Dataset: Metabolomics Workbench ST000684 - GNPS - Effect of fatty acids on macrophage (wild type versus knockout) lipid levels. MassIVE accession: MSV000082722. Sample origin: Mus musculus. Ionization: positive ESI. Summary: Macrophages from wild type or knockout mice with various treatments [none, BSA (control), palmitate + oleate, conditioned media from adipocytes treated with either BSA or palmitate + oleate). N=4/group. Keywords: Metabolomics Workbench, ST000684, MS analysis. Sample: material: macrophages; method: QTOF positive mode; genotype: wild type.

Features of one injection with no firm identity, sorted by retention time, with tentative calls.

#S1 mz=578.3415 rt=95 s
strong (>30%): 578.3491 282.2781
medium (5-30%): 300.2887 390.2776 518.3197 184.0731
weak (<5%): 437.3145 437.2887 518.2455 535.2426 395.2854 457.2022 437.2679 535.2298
Precursor loses C2H4O2 to 518.3197. Candidate ion formulas, none certain: C26H54NNaO9P+ 0.18. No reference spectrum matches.

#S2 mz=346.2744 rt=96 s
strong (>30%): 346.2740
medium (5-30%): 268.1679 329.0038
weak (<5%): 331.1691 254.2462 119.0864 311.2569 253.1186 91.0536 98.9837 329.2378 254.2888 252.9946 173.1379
Tentative composition C22H36NO2+.

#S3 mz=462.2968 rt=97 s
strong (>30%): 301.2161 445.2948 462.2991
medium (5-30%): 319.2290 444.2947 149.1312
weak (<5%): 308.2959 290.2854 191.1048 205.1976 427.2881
Tentative composition C23H45NO6P+. Another ion of the same compound would help confirm this.
Assigned peaks: 301.2161 C20H29O2+ | 462.2991 C23H45NO6P+ (precursor)

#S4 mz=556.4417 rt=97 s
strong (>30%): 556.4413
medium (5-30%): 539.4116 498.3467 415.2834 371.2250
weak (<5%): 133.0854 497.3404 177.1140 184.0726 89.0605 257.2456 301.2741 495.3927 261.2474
Likely Octaethylene glycol monododecyl ether, CCCCCCCCCCCCOCCOCCOCCOCCOCCOCCOCCOCCO or a close isomer (C28H58O9, [M+NH4]+).
Ranked candidates for C28H58O9 [M+NH4]+: Octaethylene glycol monododecyl ether, CCCCCCCCCCCCOCCOCCOCCOCCOCCOCCOCCOCCO, p=0.72 | not listed, p=0.28
Assigned peaks: 89.0605 C4H9O2+ | 133.0854 C6H13O3+ | 177.1140 C11H15NO+• | 301.2741 C18H37O3+ | 371.2250 C16H35O9+ | 539.4116 C28H59O9+ (NH3 lost) | 556.4413 C28H62NO9+ (precursor)

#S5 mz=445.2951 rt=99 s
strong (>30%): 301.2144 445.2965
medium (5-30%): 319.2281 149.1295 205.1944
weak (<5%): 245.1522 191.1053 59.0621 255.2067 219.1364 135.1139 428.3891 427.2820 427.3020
Tentative composition C27H41O5+.
Assigned peaks: 205.1944 C15H25+ | 301.2144 C20H29O2+ | 319.2281 C20H31O3+ | 445.2965 C27H41O5+ (precursor)

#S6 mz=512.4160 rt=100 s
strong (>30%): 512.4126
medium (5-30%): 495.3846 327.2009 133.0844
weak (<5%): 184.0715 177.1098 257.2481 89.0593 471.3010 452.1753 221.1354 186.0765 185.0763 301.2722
Tentative composition C26H58NO8+. A better scan would help confirm this.

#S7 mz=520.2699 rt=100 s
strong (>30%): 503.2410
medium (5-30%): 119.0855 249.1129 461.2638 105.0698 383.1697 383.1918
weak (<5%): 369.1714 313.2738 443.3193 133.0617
Tentative composition C31H38NO6+.
Assigned peaks: 105.0698 C8H9+ | 119.0855 C9H11+ | 249.1129 C14H17O4+ | 503.2410 C31H35O6+ (NH3 lost)

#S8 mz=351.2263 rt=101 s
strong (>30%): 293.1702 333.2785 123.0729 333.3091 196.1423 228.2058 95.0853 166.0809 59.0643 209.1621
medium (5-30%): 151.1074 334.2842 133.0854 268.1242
Small ions: 151.1074 C5H15N2O3+, 95.0853 C7H11+. No formula scored well. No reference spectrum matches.

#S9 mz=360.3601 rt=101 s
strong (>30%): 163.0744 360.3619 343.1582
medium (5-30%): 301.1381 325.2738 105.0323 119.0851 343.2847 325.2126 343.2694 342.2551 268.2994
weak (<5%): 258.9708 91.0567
Tentative composition C25H46N+. A better scan would help confirm this. Some main peaks are unassigned, so the spectrum may be mixed.

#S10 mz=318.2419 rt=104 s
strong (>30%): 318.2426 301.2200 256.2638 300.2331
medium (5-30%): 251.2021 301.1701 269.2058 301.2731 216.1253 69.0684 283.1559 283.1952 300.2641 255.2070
Composition C20H32NO2+; not identified further.

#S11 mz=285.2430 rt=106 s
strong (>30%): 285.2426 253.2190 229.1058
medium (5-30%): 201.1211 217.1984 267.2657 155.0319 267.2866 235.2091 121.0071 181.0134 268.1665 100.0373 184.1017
Tentative composition C17H33O3+. A better scan would help confirm this.

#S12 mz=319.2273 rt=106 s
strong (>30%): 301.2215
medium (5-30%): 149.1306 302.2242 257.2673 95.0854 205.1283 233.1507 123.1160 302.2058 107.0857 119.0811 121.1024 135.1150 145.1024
Small ions: 123.1160 C9H15+, 119.0811 C4H11N2O2+, 107.0857 C8H11+, 95.0854 C7H11+. No formula scored well. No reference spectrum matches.

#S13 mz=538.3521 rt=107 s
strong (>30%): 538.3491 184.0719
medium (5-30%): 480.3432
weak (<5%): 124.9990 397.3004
Tentative composition C26H53NO8P+. A better scan would help confirm this.
Assigned peaks: 184.0719 C9H12O4+• | 480.3432 C24H51NO6P+ (C2H2O2 lost) | 538.3491 C26H53NO8P+ (precursor)

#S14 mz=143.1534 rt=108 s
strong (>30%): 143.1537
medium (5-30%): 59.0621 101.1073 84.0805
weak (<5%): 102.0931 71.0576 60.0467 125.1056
C8H19N2+; most likely C8H18N2 as [M+H]+. No structure assigned. Likely class: Organonitrogen compounds.
Ranked candidates for C8H18N2 [M+H]+: N,N'-di(propan-2-yl)ethene-1,2-diamine, CC(C)NC=CNC(C)C, p=0.06 | N,N'-di(propan-2-yl)ethanimidamide, CC(=NC(C)C)NC(C)C, p=0.06 | not listed, p=0.88
Assigned peaks: 84.0805 C5H10N+ (C3H9N lost) | 101.1073 C5H13N2+ (C3H6 lost) | 143.1537 C8H19N2+ (precursor)

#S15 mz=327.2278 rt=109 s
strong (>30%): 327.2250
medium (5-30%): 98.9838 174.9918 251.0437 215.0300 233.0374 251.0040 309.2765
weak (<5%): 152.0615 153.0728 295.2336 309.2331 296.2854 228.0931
No formula scored well. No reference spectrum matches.
